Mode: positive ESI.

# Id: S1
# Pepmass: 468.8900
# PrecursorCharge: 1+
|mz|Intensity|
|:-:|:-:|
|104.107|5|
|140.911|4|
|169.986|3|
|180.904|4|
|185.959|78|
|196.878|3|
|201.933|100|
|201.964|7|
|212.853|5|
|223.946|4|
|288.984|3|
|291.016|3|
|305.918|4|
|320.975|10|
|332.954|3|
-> Reads as inorganic or metal-containing ion. Observed at 0.3 min.

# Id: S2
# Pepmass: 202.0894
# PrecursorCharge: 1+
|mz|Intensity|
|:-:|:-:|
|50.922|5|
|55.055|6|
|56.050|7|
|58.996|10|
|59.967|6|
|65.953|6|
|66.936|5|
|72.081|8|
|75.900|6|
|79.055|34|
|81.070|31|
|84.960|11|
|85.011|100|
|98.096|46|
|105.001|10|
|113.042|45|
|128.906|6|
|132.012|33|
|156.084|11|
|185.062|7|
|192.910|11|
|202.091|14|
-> Ion C9H16NO2S+, likely [M+H]+ of C9H15NO2S; structure open. Likely class: Carboxylic acids and derivatives. Observed at 2.4 min.
Peaks:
  202.091 = C9H16NO2S+ (precursor)
  185.062 = C9H13O2S+
  156.084 = C8H14NS+
  132.012 = C4H6NO2S+
  113.042 = C6H9S+
  105.001 = C3H5O2S+
  98.096 = C6H12N+
  85.011 = C4H5S+
  81.070 = C6H9+
  79.055 = C6H7+
  72.081 = C4H10N+
  58.996 = C2H3S+
  56.050 = C3H6N+
  55.055 = C4H7+
Candidates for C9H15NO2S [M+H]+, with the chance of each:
  14% C=CCCCC1NC(C(=O)O)CS1 (in silico)
  86% not listed

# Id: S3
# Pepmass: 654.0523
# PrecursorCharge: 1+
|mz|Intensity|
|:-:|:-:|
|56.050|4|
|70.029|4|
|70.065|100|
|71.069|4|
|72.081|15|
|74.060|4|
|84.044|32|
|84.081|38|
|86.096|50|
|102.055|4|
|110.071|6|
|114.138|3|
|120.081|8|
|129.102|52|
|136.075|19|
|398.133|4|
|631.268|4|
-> By mass alone: 136.075 C8H10NO+, 129.102 C6H13N2O+, 120.081 C8H10N+, 110.071 C5H8N3+, 86.096 C5H12N+, 84.081 C5H10N+, 84.044 C4H6NO+, 72.081 C4H10N+, 70.065 C4H8N+. Observed at 3.7 min.

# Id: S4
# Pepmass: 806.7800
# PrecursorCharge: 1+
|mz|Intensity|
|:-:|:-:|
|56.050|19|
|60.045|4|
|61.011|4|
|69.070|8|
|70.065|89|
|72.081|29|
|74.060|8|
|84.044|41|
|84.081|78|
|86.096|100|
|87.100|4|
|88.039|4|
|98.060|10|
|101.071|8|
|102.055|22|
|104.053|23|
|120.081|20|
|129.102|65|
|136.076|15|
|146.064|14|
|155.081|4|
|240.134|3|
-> By mass alone: 136.076 C8H10NO+, 129.102 C6H13N2O+, 120.081 C8H10N+, 102.055 C4H8NO2+, 101.071 C4H9N2O+, 98.060 C5H8NO+, 86.096 C5H12N+, 84.081 C5H10N+, 84.044 C4H6NO+, 74.060 C3H8NO+, 72.081 C4H10N+, 70.065 C4H8N+, 69.070 C5H9+, 56.050 C3H6N+. Observed at 4.2 min.

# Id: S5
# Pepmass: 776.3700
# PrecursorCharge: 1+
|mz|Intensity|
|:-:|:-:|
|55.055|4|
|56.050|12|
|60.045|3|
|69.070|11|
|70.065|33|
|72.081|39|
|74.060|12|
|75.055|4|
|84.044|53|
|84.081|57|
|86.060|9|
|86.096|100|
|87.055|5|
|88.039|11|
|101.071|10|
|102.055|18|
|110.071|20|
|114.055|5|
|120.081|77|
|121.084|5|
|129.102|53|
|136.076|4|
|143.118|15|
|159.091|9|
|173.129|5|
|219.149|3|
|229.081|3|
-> By mass alone: 159.091 C10H11N2+, 143.118 C7H15N2O+, 129.102 C6H13N2O+, 120.081 C8H10N+, 114.055 C5H8NO2+, 110.071 C5H8N3+, 102.055 C4H8NO2+, 101.071 C4H9N2O+, 88.039 C3H6NO2+, 86.096 C5H12N+, 86.060 C4H8NO+, 84.081 C5H10N+, 84.044 C4H6NO+, 74.060 C3H8NO+, 72.081 C4H10N+, 70.065 C4H8N+, 69.070 C5H9+, 56.050 C3H6N+. Observed at 4.2 min.

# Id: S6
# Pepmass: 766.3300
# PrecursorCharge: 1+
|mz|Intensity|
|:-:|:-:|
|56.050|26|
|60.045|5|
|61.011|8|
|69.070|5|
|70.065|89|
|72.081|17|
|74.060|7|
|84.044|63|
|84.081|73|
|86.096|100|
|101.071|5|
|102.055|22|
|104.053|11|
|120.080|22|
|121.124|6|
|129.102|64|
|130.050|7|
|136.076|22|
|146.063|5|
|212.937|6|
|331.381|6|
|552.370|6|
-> By mass alone: 136.076 C8H10NO+, 130.050 C5H8NO3+, 129.102 C6H13N2O+, 120.080 C8H10N+, 102.055 C4H8NO2+, 86.096 C5H12N+, 84.081 C5H10N+, 84.044 C4H6NO+, 74.060 C3H8NO+, 70.065 C4H8N+, 60.045 C2H6NO+, 56.050 C3H6N+. Observed at 4.2 min.

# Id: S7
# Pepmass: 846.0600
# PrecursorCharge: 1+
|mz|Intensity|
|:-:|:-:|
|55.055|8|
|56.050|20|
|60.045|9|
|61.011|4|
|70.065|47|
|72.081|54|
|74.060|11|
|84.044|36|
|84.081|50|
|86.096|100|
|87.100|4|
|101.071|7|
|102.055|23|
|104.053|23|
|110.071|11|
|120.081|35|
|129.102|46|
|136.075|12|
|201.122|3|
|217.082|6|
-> By mass alone: 136.075 C8H10NO+, 129.102 C6H13N2O+, 120.081 C8H10N+, 110.071 C5H8N3+, 102.055 C4H8NO2+, 101.071 C4H9N2O+, 86.096 C5H12N+, 84.081 C5H10N+, 84.044 C4H6NO+, 74.060 C3H8NO+, 72.081 C4H10N+, 70.065 C4H8N+, 60.045 C2H6NO+, 56.050 C3H6N+, 55.055 C4H7+. Observed at 4.3 min.

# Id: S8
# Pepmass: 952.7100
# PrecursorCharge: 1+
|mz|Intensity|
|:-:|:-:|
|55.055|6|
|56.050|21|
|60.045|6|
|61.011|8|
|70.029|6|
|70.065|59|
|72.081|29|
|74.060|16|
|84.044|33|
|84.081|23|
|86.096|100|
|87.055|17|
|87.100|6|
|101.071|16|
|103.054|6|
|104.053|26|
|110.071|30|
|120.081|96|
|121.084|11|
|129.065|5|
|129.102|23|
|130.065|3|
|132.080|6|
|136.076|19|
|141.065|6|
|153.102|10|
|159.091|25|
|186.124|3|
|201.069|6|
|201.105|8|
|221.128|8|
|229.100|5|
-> By mass alone: 159.091 C10H11N2+, 153.102 C8H13N2O+, 141.065 C6H9N2O2+, 136.076 C8H10NO+, 132.080 C9H10N+, 129.102 C6H13N2O+, 129.065 C5H9N2O2+, 120.081 C8H10N+, 110.071 C5H8N3+, 103.054 C8H7+, 101.071 C4H9N2O+, 87.055 C3H7N2O+, 86.096 C5H12N+, 84.081 C5H10N+, 84.044 C4H6NO+, 74.060 C3H8NO+, 72.081 C4H10N+, 70.065 C4H8N+, 70.029 C3H4NO+, 60.045 C2H6NO+, 56.050 C3H6N+, 55.055 C4H7+. Observed at 4.6 min.

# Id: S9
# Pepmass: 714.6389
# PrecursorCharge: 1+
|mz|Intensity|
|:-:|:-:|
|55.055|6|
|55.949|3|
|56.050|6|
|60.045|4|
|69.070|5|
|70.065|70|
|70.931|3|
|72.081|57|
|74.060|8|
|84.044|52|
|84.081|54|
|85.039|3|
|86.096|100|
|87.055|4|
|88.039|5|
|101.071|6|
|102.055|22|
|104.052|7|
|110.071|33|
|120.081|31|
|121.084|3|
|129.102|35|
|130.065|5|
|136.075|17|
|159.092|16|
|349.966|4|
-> By mass alone: 159.092 C10H11N2+, 136.075 C8H10NO+, 129.102 C6H13N2O+, 120.081 C8H10N+, 110.071 C5H8N3+, 102.055 C4H8NO2+, 101.071 C4H9N2O+, 88.039 C3H6NO2+, 86.096 C5H12N+, 84.081 C5H10N+, 84.044 C4H6NO+, 74.060 C3H8NO+, 72.081 C4H10N+, 70.065 C4H8N+, 69.070 C5H9+, 56.050 C3H6N+, 55.055 C4H7+. Observed at 4.8 min.

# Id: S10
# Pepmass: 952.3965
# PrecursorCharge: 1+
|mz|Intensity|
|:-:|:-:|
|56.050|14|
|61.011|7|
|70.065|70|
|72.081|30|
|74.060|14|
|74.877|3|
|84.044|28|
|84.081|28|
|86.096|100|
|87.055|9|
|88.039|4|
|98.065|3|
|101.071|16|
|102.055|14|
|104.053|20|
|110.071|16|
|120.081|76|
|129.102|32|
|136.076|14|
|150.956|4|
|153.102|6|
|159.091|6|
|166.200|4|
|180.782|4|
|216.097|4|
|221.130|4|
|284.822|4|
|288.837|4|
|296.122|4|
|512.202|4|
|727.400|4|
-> By mass alone: 159.091 C10H11N2+, 153.102 C8H13N2O+, 136.076 C8H10NO+, 129.102 C6H13N2O+, 120.081 C8H10N+, 110.071 C5H8N3+, 102.055 C4H8NO2+, 101.071 C4H9N2O+, 87.055 C3H7N2O+, 86.096 C5H12N+, 84.081 C5H10N+, 84.044 C4H6NO+, 74.060 C3H8NO+, 72.081 C4H10N+, 70.065 C4H8N+, 56.050 C3H6N+. Observed at 4.8 min.

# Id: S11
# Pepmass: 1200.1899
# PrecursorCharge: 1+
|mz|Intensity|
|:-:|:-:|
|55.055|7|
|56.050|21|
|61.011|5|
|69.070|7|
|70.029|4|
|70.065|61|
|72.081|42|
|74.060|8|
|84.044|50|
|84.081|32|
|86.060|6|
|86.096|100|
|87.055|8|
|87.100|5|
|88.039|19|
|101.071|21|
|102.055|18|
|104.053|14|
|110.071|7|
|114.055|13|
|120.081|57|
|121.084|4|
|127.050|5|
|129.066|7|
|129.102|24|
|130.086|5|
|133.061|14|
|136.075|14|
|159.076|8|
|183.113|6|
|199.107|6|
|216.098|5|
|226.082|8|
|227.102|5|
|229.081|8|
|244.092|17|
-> By mass alone: 159.076 C6H11N2O3+, 136.075 C8H10NO+, 130.086 C6H12NO2+, 129.102 C6H13N2O+, 129.066 C5H9N2O2+, 120.081 C8H10N+, 114.055 C5H8NO2+, 110.071 C5H8N3+, 102.055 C4H8NO2+, 101.071 C4H9N2O+, 88.039 C3H6NO2+, 87.055 C3H7N2O+, 86.096 C5H12N+, 86.060 C4H8NO+, 84.081 C5H10N+, 84.044 C4H6NO+, 74.060 C3H8NO+, 72.081 C4H10N+, 70.065 C4H8N+, 69.070 C5H9+, 56.050 C3H6N+, 55.055 C4H7+. Observed at 4.9 min.

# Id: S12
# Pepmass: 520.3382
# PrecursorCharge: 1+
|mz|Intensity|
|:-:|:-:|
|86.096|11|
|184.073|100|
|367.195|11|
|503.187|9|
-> Probably LPC 18:2, C26H50NO7P, as [M+H]+. Observed at 5.9 min.
Peaks:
  184.073 = C5H15NO4P+
  86.096 = C5H12N+

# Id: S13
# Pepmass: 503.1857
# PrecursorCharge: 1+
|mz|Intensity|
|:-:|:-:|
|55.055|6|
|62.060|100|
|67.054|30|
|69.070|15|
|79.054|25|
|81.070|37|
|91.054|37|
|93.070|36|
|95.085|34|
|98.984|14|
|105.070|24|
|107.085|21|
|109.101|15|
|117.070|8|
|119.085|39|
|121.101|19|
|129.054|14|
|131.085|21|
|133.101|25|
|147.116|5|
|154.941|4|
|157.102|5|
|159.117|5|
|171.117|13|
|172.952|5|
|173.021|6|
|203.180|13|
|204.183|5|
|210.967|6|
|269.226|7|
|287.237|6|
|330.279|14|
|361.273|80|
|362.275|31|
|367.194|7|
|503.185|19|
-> By mass alone: 171.117 C13H15+, 133.101 C10H13+, 131.085 C10H11+, 129.054 C6H9O3+, 121.101 C9H13+, 119.085 C9H11+, 117.070 C9H9+, 109.101 C8H13+, 107.085 C8H11+, 105.070 C8H9+, 95.085 C7H11+, 93.070 C7H9+, 91.054 C7H7+, 81.070 C6H9+, 79.054 C6H7+, 69.070 C5H9+, 67.054 C5H7+, 62.060 C2H8NO+, 55.055 C4H7+. Observed at 6.0 min.

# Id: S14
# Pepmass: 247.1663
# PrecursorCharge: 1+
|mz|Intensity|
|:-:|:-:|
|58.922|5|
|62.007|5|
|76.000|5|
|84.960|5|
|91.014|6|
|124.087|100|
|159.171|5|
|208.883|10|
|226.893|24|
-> Ion formula probably C12H19N6+. This scan alone may not settle the call. Observed at 6.5 min.
Peaks:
  124.087 = C6H10N3+

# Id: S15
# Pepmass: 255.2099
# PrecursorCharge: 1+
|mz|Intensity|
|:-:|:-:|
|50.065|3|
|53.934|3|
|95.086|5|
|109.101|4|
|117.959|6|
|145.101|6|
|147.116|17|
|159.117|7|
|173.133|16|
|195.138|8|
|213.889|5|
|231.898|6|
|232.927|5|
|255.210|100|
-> Ion formula probably C19H27+. Observed at 7.9 min.
Peaks:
  255.210 = C19H27+ (precursor)
  173.133 = C13H17+
  159.117 = C12H15+
  147.116 = C11H15+
  145.101 = C11H13+
  109.101 = C8H13+
  95.086 = C7H11+

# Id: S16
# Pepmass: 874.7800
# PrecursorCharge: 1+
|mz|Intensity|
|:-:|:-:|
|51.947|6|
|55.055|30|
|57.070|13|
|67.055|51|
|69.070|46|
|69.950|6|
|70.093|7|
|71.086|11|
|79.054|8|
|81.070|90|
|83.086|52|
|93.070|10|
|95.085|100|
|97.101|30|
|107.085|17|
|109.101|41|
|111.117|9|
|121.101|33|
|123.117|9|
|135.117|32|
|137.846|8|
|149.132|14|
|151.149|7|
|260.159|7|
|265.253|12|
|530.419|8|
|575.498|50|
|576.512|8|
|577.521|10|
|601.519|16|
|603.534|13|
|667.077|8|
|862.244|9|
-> Ion formula probably C55H104NO6+. Observed at 11.0 min.
Peaks:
  603.534 = C39H71O4+
  601.519 = C39H69O4+
  149.132 = C11H17+
  135.117 = C10H15+
  123.117 = C9H15+
  121.101 = C9H13+
  111.117 = C8H15+
  109.101 = C8H13+
  107.085 = C8H11+
  97.101 = C7H13+
  95.085 = C7H11+
  93.070 = C7H9+
  83.086 = C6H11+
  81.070 = C6H9+
  79.054 = C6H7+
  71.086 = C5H11+
  69.070 = C5H9+
  67.055 = C5H7+
  57.070 = C4H9+
  55.055 = C4H7+

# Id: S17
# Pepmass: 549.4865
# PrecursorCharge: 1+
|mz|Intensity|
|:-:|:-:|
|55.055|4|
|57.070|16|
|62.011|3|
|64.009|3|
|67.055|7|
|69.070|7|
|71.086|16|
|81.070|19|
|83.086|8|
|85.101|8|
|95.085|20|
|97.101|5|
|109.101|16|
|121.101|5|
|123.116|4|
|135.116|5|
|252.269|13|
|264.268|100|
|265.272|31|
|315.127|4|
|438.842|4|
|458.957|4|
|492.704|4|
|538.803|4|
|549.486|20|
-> Ion formula probably C35H65O4+. This scan alone may not settle the call. Some main peaks are unassigned, so the spectrum may be mixed. Observed at 11.3 min.

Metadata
Organism: Mus musculus
MS platform: Q Exactive
Study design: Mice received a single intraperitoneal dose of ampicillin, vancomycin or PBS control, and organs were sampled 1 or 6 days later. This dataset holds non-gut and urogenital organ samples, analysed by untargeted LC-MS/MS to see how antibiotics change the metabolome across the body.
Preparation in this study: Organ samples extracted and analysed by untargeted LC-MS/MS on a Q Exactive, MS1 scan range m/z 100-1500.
Sex: female
Material: brain
Project: ABX 3D Mouse Plates 22-28
Tags: 3DMouse
